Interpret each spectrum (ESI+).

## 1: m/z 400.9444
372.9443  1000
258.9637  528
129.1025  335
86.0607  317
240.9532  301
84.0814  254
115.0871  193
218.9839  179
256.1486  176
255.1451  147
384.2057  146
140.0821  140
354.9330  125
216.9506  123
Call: Reads as inorganic or metal-containing ion. A better scan would help confirm this. Retention 38 s.

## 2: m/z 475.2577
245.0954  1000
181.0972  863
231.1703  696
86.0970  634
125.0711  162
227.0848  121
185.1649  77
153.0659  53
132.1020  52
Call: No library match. Formula: undetermined. Small ions: 153.0659 C7H9N2O2+, 132.1020 C6H14NO2+, 125.0711 C6H9N2O+, 86.0970 C5H12N+. Commonly read as 86.0970 (leucine or isoleucine immonium), though other structures fit. Retention 63 s.

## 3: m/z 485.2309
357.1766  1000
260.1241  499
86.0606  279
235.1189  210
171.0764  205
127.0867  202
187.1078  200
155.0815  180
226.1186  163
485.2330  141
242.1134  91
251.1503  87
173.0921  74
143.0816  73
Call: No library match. Formula: undetermined. Small ions: 173.0921 C7H13N2O3+, 171.0764 C7H11N2O3+, 155.0815 C7H11N2O2+, 143.0816 C6H11N2O2+, 127.0867 C6H11N2O+, 86.0606 C4H8NO+. Retention 42 s.

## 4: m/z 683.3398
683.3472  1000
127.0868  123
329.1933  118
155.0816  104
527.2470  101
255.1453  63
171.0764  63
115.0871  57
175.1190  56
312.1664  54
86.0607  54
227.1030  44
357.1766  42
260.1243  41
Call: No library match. Candidate ion formulas, none certain: C34H47N6O9+ (score 0.20, explains 100%). Small ions: 171.0764 C7H11N2O3+, 155.0816 C7H11N2O2+, 127.0868 C6H11N2O+, 115.0871 C5H11N2O+, 86.0607 C4H8NO+. Retention 44 s.

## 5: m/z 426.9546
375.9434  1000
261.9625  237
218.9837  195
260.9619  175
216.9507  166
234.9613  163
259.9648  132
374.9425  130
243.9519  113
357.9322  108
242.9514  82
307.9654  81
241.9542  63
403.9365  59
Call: Reads as inorganic or metal-containing ion. Retention 37 s.

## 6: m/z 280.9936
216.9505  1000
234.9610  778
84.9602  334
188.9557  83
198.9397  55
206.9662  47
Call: Reads as inorganic or metal-containing ion. Retention 37 s.

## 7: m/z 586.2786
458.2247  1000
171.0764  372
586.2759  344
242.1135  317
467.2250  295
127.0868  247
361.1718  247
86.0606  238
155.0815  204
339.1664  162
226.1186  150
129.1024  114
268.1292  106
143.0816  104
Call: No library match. Formula: undetermined. Small ions: 171.0764 C7H11N2O3+, 155.0815 C7H11N2O2+, 143.0816 C6H11N2O2+, 129.1024 C6H13N2O+, 127.0868 C6H11N2O+, 86.0606 C4H8NO+. Retention 50 s.

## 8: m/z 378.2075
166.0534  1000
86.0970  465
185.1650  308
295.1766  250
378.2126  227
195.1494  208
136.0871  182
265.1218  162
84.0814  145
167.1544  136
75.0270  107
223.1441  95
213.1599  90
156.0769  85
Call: Ion C16H32N3O5S+, likely [M+H]+ of C16H31N3O5S; structure open. Retention 54 s.
Peak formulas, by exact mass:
  75.0270 C3H7S+
  84.0814 C5H10N+
  86.0970 C5H12N+
  136.0871 C7H10N3+
  156.0769 C6H10N3O2+
  166.0534 C5H12NO3S+
  167.1544 C10H19N2+
  185.1650 C10H21N2O+
  195.1494 C11H19N2O+
  213.1599 C11H21N2O2+
  223.1441 C12H19N2O2+
  265.1218 C10H21N2O4S+
Possible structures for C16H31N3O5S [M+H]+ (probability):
  CC(C)CC(N)C(=O)NC(C(=O)NC(CCS(C)=O)C(=O)O)C(C)C (in silico) (12%)
  CCC(C)C(N)C(=O)NC(C(=O)NC(CCS(C)=O)C(=O)O)C(C)C (in silico) (7%)
  something else (81%)

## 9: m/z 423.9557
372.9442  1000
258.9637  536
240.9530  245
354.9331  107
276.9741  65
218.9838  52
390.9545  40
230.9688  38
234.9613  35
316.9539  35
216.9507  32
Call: Reads as inorganic or metal-containing ion. Retention 37 s.

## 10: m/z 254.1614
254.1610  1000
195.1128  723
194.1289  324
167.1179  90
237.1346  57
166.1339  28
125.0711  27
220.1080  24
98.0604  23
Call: [M+H]+ of C11H19N5O2; a weak lead is Verpacamide A, NC(N)=NCCCC1NC(=O)C2CCCN2C1=O or something close to it. Retention 47 s.
Peak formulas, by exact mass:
  167.1179 C9H15N2O+ loss of C2H5N3O
  194.1289 C10H16N3O+ loss of CH4N2O
  195.1128 C10H15N2O2+ loss of CH5N3
  237.1346 C11H17N4O2+ loss of NH3
  254.1610 C11H20N5O2+ precursor
Possible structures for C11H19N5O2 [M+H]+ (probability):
  Verpacamide A, NC(N)=NCCCC1NC(=O)C2CCCN2C1=O (60%)
  something else (40%)

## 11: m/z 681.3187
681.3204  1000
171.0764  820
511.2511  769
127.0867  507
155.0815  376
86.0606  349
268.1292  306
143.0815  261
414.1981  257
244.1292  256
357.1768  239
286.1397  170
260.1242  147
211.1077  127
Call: Ion C29H45N8O11+, likely [M+H]+ of C29H44N8O11; structure open. Retention 61 s.
Peak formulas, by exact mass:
  86.0606 C4H8NO+
  127.0867 C6H11N2O+
  143.0815 C6H11N2O2+
  155.0815 C7H11N2O2+
  171.0764 C7H11N2O3+
  211.1077 C10H15N2O3+
  244.1292 C10H18N3O4+
  260.1242 C10H18N3O5+
  268.1292 C12H18N3O4+
  286.1397 C12H20N3O5+
  511.2511 C22H35N6O8+
  681.3204 C29H45N8O11+ precursor

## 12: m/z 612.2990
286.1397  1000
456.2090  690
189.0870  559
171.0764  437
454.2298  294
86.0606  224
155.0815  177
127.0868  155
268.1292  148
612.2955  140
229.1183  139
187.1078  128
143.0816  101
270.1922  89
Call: Ion C26H42N7O10+, likely [M+H]+ of C26H41N7O10; structure open. A better scan would help confirm this. Retention 62 s.
Peak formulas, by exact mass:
  86.0606 C4H8NO+
  127.0868 C6H11N2O+
  143.0816 C6H11N2O2+
  155.0815 C7H11N2O2+
  171.0764 C7H11N2O3+
  187.1078 C8H15N2O3+
  189.0870 C7H13N2O4+
  229.1183 C10H17N2O4+
  268.1292 C12H18N3O4+
  270.1922 C12H24N5O2+
  286.1397 C12H20N3O5+
  454.2298 C20H32N5O7+
  456.2090 C19H30N5O8+
  612.2955 C26H42N7O10+ precursor

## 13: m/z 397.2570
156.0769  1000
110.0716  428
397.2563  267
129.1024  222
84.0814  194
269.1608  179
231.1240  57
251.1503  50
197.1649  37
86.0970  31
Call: [M+H]+ of C18H32N6O4; a weak lead is CC(C)CC(NC(=O)C(N)CCCCN)C(=O)NC(Cc1cnc[nH]1)C(=O)O or something close to it. Retention 39 s.
Peak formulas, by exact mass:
  84.0814 C5H10N+
  110.0716 C5H8N3+
  129.1024 C6H13N2O+
  156.0769 C6H10N3O2+
  251.1503 C12H19N4O2+
  269.1608 C12H21N4O3+
  397.2563 C18H33N6O4+ precursor
Possible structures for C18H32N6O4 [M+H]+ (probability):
  CC(C)CC(NC(=O)C(N)CCCCN)C(=O)NC(Cc1cnc[nH]1)C(=O)O (14%)
  CCC(C)C(NC(=O)C(N)CCCCN)C(=O)NC(Cc1cnc[nH]1)C(=O)O (12%)
  something else (74%)

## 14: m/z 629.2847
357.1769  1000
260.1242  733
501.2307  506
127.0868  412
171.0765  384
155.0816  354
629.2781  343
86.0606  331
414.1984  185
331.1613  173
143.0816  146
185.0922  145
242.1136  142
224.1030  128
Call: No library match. Formula: undetermined. Small ions: 171.0765 C7H11N2O3+, 155.0816 C7H11N2O2+, 143.0816 C6H11N2O2+, 127.0868 C6H11N2O+, 86.0606 C4H8NO+. Retention 51 s.

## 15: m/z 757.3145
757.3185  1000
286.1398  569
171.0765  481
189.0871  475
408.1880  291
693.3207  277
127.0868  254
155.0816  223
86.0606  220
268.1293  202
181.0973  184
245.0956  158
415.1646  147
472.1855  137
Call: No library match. Candidate ion formulas, none certain: C33H49N4O16+ (score 0.09, explains 100%). Small ions: 171.0765 C7H11N2O3+, 155.0816 C7H11N2O2+, 127.0868 C6H11N2O+, 86.0606 C4H8NO+. Retention 55 s.

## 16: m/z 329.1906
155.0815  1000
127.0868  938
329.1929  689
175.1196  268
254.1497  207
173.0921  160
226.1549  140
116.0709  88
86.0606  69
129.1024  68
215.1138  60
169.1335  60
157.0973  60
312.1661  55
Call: Ion C13H25N6O4+, likely [M+H]+ of C13H24N6O4; structure open. Retention 47 s.
Peak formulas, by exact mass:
  86.0606 C4H8NO+
  116.0709 C5H10NO2+
  127.0868 C6H11N2O+
  129.1024 C6H13N2O+
  155.0815 C7H11N2O2+
  157.0973 C7H13N2O2+
  169.1335 C9H17N2O+
  173.0921 C7H13N2O3+
  175.1196 C6H15N4O2+
  215.1138 C8H15N4O3+
  226.1549 C11H20N3O2+
  254.1497 C12H20N3O3+ loss of CH5N3O
  312.1661 C13H22N5O4+ loss of NH3
  329.1929 C13H25N6O4+ precursor

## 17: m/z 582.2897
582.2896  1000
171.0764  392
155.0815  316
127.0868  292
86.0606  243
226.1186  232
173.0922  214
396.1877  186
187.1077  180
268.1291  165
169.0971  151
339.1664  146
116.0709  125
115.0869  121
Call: Best ion formula, uncertain: C25H40N7O9+. This ion alone may not settle the call. Retention 62 s.
Peak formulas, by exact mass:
  86.0606 C4H8NO+
  115.0869 C5H11N2O+
  116.0709 C5H10NO2+
  127.0868 C6H11N2O+
  155.0815 C7H11N2O2+
  169.0971 C8H13N2O2+
  171.0764 C7H11N2O3+
  173.0922 C7H13N2O3+
  187.1077 C8H15N2O3+
  226.1186 C10H16N3O3+
  268.1291 C12H18N3O4+
  396.1877 C17H26N5O6+
  582.2896 C25H40N7O9+ precursor

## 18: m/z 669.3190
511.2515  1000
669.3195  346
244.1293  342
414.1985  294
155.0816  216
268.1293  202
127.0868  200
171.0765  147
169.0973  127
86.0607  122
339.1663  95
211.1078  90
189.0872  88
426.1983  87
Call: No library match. Candidate ion formulas, none certain: C27H49N4O15+ (score 0.22, explains 100%). Small ions: 171.0765 C7H11N2O3+, 169.0973 C8H13N2O2+, 155.0816 C7H11N2O2+, 127.0868 C6H11N2O+, 86.0607 C4H8NO+. Retention 55 s.

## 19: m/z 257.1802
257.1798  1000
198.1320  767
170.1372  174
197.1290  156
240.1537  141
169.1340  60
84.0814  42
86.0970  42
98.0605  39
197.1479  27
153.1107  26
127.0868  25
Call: Best ion formula, uncertain: C11H22N5O2+. The selected precursor is its M+1 isotope peak. Retention 43 s.

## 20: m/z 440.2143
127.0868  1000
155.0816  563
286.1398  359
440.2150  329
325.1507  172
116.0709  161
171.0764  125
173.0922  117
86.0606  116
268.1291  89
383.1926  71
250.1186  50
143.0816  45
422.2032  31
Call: Likely NCC(=O)N1CCCC1C(=O)N1CC(O)CC1C(=O)NCC(=O)N1CCCC1C(=O)O or a close isomer (C19H29N5O7, [M+H]+). Retention 53 s.
Peak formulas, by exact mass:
  86.0606 C4H8NO+
  116.0709 C5H10NO2+
  127.0868 C6H11N2O+
  143.0816 C6H11N2O2+
  155.0816 C7H11N2O2+
  171.0764 C7H11N2O3+
  173.0922 C7H13N2O3+
  250.1186 C12H16N3O3+
  268.1291 C12H18N3O4+
  286.1398 C12H20N3O5+
  325.1507 C14H21N4O5+
  383.1926 C17H27N4O6+ loss of C2H3NO
  440.2150 C19H30N5O7+ precursor
Possible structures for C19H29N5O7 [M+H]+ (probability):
  NCC(=O)N1CCCC1C(=O)N1CC(O)CC1C(=O)NCC(=O)N1CCCC1C(=O)O (72%)
  something else (28%)

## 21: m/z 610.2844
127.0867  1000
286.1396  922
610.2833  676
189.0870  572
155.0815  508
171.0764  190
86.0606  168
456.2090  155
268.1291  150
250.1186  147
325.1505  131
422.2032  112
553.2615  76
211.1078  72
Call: [M+H]+ of C26H39N7O10; a weak lead is NCC(=O)N1CCCC1C(=O)N1CC(O)CC1C(=O)NCC(=O)N1CCCC1C(=O)N1CC(O)CC1C(=O)NCC(=O)O or something close to it. Retention 47 s.
Peak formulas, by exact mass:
  86.0606 C4H8NO+
  127.0867 C6H11N2O+
  155.0815 C7H11N2O2+
  171.0764 C7H11N2O3+
  189.0870 C7H13N2O4+
  211.1078 C10H15N2O3+
  250.1186 C12H16N3O3+
  268.1291 C12H18N3O4+
  286.1396 C12H20N3O5+
  456.2090 C19H30N5O8+
  553.2615 C24H37N6O9+ loss of C2H3NO
  610.2833 C26H40N7O10+ precursor
Possible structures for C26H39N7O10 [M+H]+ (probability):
  NCC(=O)N1CCCC1C(=O)N1CC(O)CC1C(=O)NCC(=O)N1CCCC1C(=O)N1CC(O)CC1C(=O)NCC(=O)O (62%)
  something else (38%)

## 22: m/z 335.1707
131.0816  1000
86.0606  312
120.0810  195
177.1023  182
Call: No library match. Candidate ion formulas, none certain: C16H23N4O4+ (score 0.13, explains 100%). Small ions: 131.0816 C5H11N2O2+, 120.0810 C8H10N+, 86.0606 C4H8NO+. Commonly read as 120.0810 (phenylalanine immonium), though other structures fit. Retention 58 s.

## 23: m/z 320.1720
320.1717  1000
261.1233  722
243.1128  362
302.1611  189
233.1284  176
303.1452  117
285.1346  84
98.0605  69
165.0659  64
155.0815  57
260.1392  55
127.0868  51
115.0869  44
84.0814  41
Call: [M+H]+ of C15H21N5O3; a weak lead is N=C(N)NCCCC1NC(=O)C(Cc2ccc(O)cc2)NC1=O or something close to it. A better scan would help confirm this. Retention 55 s.
Peak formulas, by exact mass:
  84.0814 C5H10N+
  98.0605 C5H8NO+
  115.0869 C5H11N2O+
  127.0868 C6H11N2O+
  155.0815 C7H11N2O2+
  165.0659 C8H9N2O2+
  233.1284 C13H17N2O2+ loss of C2H5N3O
  243.1128 C14H15N2O2+ loss of CH7N3O
  260.1392 C14H18N3O2+ loss of CH4N2O
  261.1233 C14H17N2O3+ loss of CH5N3
  285.1346 C15H17N4O2+ loss of H2O + NH3
  302.1611 C15H20N5O2+ loss of H2O
  303.1452 C15H19N4O3+ loss of NH3
  320.1717 C15H22N5O3+ precursor
Possible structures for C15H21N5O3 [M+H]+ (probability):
  N=C(N)NCCCC1NC(=O)C(Cc2ccc(O)cc2)NC1=O (53%)
  something else (47%)

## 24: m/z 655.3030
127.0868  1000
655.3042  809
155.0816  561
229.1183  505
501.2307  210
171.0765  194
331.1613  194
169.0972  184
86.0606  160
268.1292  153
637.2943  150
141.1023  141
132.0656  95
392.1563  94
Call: Ion C27H43N8O11+, likely [M+H]+ of C27H42N8O11; structure open. Retention 51 s.
Peak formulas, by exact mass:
  86.0606 C4H8NO+
  127.0868 C6H11N2O+
  132.0656 C5H10NO3+
  141.1023 C7H13N2O+
  155.0816 C7H11N2O2+
  169.0972 C8H13N2O2+
  171.0765 C7H11N2O3+
  229.1183 C10H17N2O4+
  268.1292 C12H18N3O4+
  501.2307 C20H33N6O9+
  637.2943 C27H41N8O10+ loss of H2O
  655.3042 C27H43N8O11+ precursor

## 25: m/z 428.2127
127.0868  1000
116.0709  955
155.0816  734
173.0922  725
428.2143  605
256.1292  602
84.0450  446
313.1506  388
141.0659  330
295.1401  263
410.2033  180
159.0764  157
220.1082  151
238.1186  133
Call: Ion C18H30N5O7+, likely [M+H]+ of C18H29N5O7; structure open. Retention 52 s.
Peak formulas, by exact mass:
  84.0450 C4H6NO+
  116.0709 C5H10NO2+
  127.0868 C6H11N2O+
  141.0659 C6H9N2O2+
  155.0816 C7H11N2O2+
  159.0764 C6H11N2O3+
  173.0922 C7H13N2O3+
  220.1082 C11H14N3O2+
  238.1186 C11H16N3O3+
  256.1292 C11H18N3O4+
  295.1401 C13H19N4O4+
  313.1506 C13H21N4O5+
  410.2033 C18H28N5O6+ loss of H2O
  428.2143 C18H30N5O7+ precursor
Possible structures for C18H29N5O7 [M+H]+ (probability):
  CC(O)C(NC(=O)C1CCCN1C(=O)CN)C(=O)NCC(=O)N1CCCC1C(=O)O (in silico) (18%)
  something else (82%)

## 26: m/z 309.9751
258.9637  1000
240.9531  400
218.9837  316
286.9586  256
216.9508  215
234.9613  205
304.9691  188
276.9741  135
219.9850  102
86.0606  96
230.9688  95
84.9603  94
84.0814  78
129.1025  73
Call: Reads as inorganic or metal-containing ion. Retention 37 s.

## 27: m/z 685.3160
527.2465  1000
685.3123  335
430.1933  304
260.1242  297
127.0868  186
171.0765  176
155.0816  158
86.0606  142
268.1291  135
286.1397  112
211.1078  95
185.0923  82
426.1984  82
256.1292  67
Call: Best ion formula, uncertain: C28H45N8O12+. Retention 52 s.
Peak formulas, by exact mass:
  86.0606 C4H8NO+
  127.0868 C6H11N2O+
  155.0816 C7H11N2O2+
  171.0765 C7H11N2O3+
  185.0923 C8H13N2O3+
  211.1078 C10H15N2O3+
  256.1292 C11H18N3O4+
  260.1242 C10H18N3O5+
  268.1291 C12H18N3O4+
  286.1397 C12H20N3O5+
  527.2465 C22H35N6O9+
  685.3123 C28H45N8O12+ precursor

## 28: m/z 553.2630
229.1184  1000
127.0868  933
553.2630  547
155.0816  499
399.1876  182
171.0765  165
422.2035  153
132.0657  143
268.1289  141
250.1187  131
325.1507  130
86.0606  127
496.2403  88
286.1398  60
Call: [M+H]+ of C24H36N6O9; a weak lead is NCC(=O)N1CCCC1C(=O)N1CC(O)CC1C(=O)NCC(=O)N1CCCC1C(=O)N1CC(O)CC1C(=O)O or something close to it. Class: Carboxylic acids and derivatives. Retention 49 s.
Peak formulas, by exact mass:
  86.0606 C4H8NO+
  127.0868 C6H11N2O+
  132.0657 C5H10NO3+
  155.0816 C7H11N2O2+
  171.0765 C7H11N2O3+
  229.1184 C10H17N2O4+
  250.1187 C12H16N3O3+
  268.1289 C12H18N3O4+
  286.1398 C12H20N3O5+
  399.1876 C17H27N4O7+
  422.2035 C19H28N5O6+
  496.2403 C22H34N5O8+ loss of C2H3NO
  553.2630 C24H37N6O9+ precursor
Possible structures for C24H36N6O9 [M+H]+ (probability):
  NCC(=O)N1CCCC1C(=O)N1CC(O)CC1C(=O)NCC(=O)N1CCCC1C(=O)N1CC(O)CC1C(=O)O (55%)
  something else (45%)

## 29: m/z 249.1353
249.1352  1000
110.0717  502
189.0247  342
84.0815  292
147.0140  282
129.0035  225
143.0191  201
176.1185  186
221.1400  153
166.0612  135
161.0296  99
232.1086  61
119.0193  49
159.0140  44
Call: Ion C12H17N4O2+, likely [M+H]+ of C12H16N4O2; structure open. Retention 37 s.
Peak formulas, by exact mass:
  84.0815 C5H10N+
  110.0717 C5H8N3+
  166.0612 C7H8N3O2+ loss of C5H9N
  176.1185 C10H14N3+ loss of C2H3NO2
  232.1086 C12H14N3O2+ loss of NH3
  249.1352 C12H17N4O2+ precursor

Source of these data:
Organism or sample type: Alteromonas
Mass spectrometer: Q Exactive
Medium: iron-free medium
Extract: PPL SPE, not acidified
Method: native ESI with post-column iron addition
Genotype: wild type
Project: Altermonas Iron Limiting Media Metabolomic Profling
